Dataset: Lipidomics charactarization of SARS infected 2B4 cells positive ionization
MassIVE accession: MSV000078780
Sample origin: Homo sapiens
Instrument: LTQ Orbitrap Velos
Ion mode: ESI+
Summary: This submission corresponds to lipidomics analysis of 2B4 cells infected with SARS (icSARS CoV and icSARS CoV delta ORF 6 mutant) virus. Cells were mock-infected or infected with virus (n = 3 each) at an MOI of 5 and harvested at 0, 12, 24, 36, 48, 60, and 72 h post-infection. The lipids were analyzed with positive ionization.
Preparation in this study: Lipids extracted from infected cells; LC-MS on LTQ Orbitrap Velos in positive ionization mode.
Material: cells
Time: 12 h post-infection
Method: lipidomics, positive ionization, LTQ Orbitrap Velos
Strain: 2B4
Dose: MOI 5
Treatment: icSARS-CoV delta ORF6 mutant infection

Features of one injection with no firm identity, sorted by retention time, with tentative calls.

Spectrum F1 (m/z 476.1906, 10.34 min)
117.005 4%
119.035 100% = C4H7O4+
132.989 9%
180.013 6% = C4H6NO7+
223.111 11% = C16H15O+
249.046 4%
251.099 35%
263.080 3%
267.086 13% = C13H15O6+
279.088 23% = C17H13NO3+•
295.121 3%
297.092 9% = C21H13O2+
338.038 5%
356.061 21%
412.208 4%
413.196 29%
420.042 4%
430.186 89% = C23H28NO7+ (loss of CH2O2)
458.198 12%
459.257 11%
Call: Tentative composition C24H30NO9+. A better scan would help confirm this. Confidence 0.77.

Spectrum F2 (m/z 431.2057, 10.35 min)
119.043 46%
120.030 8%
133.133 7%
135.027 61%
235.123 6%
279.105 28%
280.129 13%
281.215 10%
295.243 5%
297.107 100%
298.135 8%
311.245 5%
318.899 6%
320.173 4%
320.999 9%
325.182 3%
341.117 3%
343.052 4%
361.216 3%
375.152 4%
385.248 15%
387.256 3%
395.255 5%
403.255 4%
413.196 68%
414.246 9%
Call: The ion is C24H31O7+. A better scan would help confirm this. Much of the strong signal is not assigned to this ion.

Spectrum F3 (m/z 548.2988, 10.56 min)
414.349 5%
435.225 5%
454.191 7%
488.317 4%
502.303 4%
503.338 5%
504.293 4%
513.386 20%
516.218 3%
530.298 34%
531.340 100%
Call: Tentative composition C33H42NO6+. A better scan would help confirm this. Much of the strong signal is not assigned to this ion.

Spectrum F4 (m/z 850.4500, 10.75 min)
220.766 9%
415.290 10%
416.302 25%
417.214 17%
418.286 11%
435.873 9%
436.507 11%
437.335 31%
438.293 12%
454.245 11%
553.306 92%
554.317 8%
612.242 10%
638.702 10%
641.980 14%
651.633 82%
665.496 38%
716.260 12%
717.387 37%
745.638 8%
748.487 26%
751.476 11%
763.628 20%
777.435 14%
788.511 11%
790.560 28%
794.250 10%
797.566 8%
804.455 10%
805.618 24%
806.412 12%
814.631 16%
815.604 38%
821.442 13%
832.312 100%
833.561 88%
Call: Tentative composition C42H69NNaO15+. A better scan would help confirm this. Much of the strong signal is not assigned to this ion.

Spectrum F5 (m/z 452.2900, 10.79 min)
319.075 5%
337.281 4%
381.333 10%
382.309 3%
395.219 6%
396.289 5% = C26H38NO2+ (loss of CN2O)
416.452 4%
417.256 4%
433.308 5%
434.292 34%
435.263 100% = C27H35N2O3+ (loss of NH3)
Call: Tentative composition C27H38N3O3+. A better scan would help confirm this. Confidence 0.73.

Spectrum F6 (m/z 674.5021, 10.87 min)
99.080 6% = C6H11O+
101.096 3%
115.075 26% = C6H11O2+
117.091 100% = C6H13O2+
157.122 4%
175.132 33% = C9H19O3+
233.174 10% = C12H25O4+
Call: Likely PPG (11), CC(O)COC(C)COC(C)COC(C)COC(C)COC(C)COC(C)COC(C)COC(C)COC(C)COC(C)CO (C33H68O12, [M+NH4]+). Likely class: Organooxygen compounds. Confidence 0.70.
Possible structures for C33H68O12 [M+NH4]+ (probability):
PPG (11), CC(O)COC(C)COC(C)COC(C)COC(C)COC(C)COC(C)COC(C)COC(C)COC(C)COC(C)CO: 70%
other: 30%

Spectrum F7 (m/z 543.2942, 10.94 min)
135.024 12%
173.073 20%
185.059 4% = C12H9O2+
191.082 8%
209.095 100% = C15H13O+
341.152 14%
375.212 34%
451.199 4%
469.231 4%
525.308 6%
526.334 4%
Call: Tentative composition C31H43O8+. A better scan would help confirm this. Confidence 0.69.

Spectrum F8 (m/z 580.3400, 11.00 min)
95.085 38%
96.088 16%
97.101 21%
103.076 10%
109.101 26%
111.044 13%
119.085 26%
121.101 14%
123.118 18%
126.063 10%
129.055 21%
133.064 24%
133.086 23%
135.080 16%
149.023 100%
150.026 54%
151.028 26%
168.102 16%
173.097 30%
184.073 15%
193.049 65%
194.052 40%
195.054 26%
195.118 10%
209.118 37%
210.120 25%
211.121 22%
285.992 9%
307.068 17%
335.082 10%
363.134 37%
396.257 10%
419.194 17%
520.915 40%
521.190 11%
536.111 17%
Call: Small ions: 129.055 C6H9O3+, 121.101 C9H13+, 119.085 C9H11+, 111.044 C6H7O2+, 109.101 C8H13+, 103.076 C5H11O2+, 97.101 C7H13+, 95.085 C7H11+.

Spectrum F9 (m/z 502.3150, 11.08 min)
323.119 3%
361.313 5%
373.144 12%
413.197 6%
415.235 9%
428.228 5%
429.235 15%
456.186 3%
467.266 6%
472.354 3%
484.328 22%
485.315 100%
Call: Formula candidates: C29H44NO6+ (score 0.12, explains 36%).

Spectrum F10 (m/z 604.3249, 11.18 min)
135.080 100% = C9H11O+
209.117 40% = C12H17O3+
325.179 6% = C21H25O3+
419.221 16% = C27H31O4+
493.257 13% = C30H37O6+
Call: Likely CC(C)(c1ccc(O)cc1)c1ccc(OCC(O)COc2ccc(C(C)(C)c3ccc(OCC(O)CO)cc3)cc2)cc1 (C36H42O7, [M+NH4]+). Likely class: Benzene and substituted derivatives. Confidence 0.75.
Possible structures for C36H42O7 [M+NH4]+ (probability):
CC(C)(c1ccc(O)cc1)c1ccc(OCC(O)COc2ccc(C(C)(C)c3ccc(OCC(O)CO)cc3)cc2)cc1: 75%
CC(C)(c1ccc(OCC(O)CO)cc1)c1ccc(Oc2ccc(C(C)(C)c3ccc(OCC(O)CO)cc3)cc2)cc1: 4%
other: 21%

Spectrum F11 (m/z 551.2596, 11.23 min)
133.064 1% = C9H9O+
135.081 1% = C9H11O+
139.073 1% = C6H12NaO2+
147.080 1%
151.073 13% = C7H12NaO2+
153.088 3% = C7H14NaO2+
163.073 1%
165.088 5% = C8H14NaO2+
167.104 1% = C8H16NaO2+
173.096 3% = C12H13O+
175.112 3% = C12H15O+
189.091 1% = C12H13O2+
191.107 1%
203.106 1% = C13H15O2+
209.117 2% = C12H17O3+
219.102 2% = C13H15O3+
221.117 20% = C13H17O3+
223.132 2% = C13H19O3+
225.109 1%
329.135 11% = C17H22NaO5+
331.151 3% = C17H24NaO5+
341.135 8% = C18H22NaO5+
343.150 1% = C18H24NaO5+
345.166 1%
399.179 3% = C23H27O6+
401.191 1%
417.187 2% = C21H30NaO7+
507.270 4% = C29H40NaO6+ (loss of CO2)
521.252 1% = C29H38NaO7+ (loss of CH2O)
551.261 100% = C30H40NaO8+ (precursor)
Call: Tentative composition C30H40NaO8+. A better scan would help confirm this. Confidence 0.74.

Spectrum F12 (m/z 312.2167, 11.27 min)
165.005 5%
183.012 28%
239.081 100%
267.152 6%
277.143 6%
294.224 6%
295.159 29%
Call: Tentative composition C17H30NO4+. Much of the strong signal is not assigned to this ion.

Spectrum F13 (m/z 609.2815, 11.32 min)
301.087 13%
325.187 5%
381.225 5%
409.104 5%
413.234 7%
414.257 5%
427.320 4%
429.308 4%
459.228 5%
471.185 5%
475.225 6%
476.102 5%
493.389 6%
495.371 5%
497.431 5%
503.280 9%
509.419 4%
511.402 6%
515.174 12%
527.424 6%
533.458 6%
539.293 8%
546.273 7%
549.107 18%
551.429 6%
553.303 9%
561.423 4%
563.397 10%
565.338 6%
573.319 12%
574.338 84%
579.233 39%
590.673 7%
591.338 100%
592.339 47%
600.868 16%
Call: Tentative composition C36H42NaO7+. Another ion of the same compound would help confirm this.

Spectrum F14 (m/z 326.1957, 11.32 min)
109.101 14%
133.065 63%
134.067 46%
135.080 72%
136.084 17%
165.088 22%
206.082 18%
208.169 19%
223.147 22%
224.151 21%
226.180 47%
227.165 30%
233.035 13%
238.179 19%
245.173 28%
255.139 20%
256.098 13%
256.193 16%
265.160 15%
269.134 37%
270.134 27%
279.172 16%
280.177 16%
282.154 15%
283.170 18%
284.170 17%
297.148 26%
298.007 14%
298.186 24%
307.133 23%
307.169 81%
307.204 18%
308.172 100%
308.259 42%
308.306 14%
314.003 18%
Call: The ion is C17H28NO5+. A better scan would help confirm this.

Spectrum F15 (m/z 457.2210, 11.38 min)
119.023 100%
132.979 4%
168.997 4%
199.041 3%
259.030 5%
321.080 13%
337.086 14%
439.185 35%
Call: Tentative composition C26H33O7+. Another ion of the same compound would help confirm this. Much of the strong signal is not assigned to this ion.

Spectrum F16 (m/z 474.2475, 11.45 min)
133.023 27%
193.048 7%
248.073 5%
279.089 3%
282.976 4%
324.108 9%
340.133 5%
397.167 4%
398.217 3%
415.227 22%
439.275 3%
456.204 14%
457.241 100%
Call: Tentative composition C26H36NO7+. A better scan would help confirm this. Much of the strong signal is not assigned to this ion.
